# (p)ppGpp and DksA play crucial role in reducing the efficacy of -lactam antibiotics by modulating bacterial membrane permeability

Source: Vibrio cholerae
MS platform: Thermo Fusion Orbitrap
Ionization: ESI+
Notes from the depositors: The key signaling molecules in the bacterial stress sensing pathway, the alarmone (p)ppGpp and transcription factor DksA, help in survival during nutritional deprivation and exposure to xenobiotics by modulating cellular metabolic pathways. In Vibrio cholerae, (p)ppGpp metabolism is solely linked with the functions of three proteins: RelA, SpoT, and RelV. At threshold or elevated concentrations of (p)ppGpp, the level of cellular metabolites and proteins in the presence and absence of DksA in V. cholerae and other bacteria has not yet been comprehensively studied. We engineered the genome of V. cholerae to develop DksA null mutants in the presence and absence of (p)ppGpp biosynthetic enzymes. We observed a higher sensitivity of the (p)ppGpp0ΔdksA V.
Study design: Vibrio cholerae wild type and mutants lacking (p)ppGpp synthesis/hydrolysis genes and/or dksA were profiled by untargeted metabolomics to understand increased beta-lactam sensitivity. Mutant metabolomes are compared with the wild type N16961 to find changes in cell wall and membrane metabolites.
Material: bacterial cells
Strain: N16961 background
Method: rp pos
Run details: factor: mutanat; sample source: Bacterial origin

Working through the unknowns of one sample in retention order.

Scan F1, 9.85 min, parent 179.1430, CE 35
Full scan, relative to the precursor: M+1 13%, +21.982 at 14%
67.0545   25% = C5H7+
81.0701   26% = C6H9+
95.0495   14% = C6H7O+
95.0860   71% = C7H11+
105.0702   23% = C8H9+
109.1016   21% = C8H13+
119.0860   17% = C9H11+
121.1016   25% = C9H13+
123.0808   19% = C8H11O+
135.1170   13% = C10H15+
137.0967   63% = C9H13O+
137.1329   50% = C10H17+
149.9944   11%
179.1436   100% = C12H19O+ (precursor)
Interpretation: Ion C12H19O+, likely [M+H]+ of C12H18O; structure open. Estimated probability 0.72.

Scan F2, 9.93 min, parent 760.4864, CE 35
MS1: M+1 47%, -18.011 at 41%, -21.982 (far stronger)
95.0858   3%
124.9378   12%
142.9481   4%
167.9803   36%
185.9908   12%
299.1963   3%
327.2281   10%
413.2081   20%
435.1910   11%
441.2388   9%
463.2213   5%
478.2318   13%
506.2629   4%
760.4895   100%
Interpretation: Fragments with one fitting formula: 95.0858 C7H11+.

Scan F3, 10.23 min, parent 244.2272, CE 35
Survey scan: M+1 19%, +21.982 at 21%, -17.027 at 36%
62.0603   100% = C2H8NO+
183.9023   27%
209.9851   25%
228.1188   28%
Interpretation: Ion formula probably C14H30NO2+. Estimated probability 0.90.
Chance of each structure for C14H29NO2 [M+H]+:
  N-lauroylethanolamine, CCCCCCCCCCCC(=O)NCCO (49%)
  something else (51%)

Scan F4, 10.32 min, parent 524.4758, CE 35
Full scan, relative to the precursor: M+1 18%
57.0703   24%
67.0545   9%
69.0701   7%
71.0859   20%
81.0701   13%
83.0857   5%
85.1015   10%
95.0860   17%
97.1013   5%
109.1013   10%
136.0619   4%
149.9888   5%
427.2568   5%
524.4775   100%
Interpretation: Ion formula probably C33H63O4+.

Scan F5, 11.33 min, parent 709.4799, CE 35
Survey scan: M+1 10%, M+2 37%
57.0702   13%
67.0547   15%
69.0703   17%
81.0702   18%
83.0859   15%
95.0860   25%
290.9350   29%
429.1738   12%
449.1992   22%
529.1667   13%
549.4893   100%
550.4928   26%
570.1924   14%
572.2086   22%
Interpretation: Reads as multiply charged ion. Another ion of the same compound would help confirm this. Estimated probability 0.90.

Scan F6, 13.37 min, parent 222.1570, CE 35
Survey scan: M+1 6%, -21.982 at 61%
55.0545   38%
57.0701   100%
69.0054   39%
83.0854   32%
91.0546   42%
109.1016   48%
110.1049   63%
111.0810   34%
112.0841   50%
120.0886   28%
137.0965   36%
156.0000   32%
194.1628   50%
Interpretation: Tentatively 2,6-Di-tert-butyl-1,4-benzoquinone, CC(C)(C)C1=CC(=O)C=C(C(C)(C)C)C1=O (C14H20O2, [M+H]+). What was isolated is the M+1 isotope of that ion. Estimated probability 0.58.
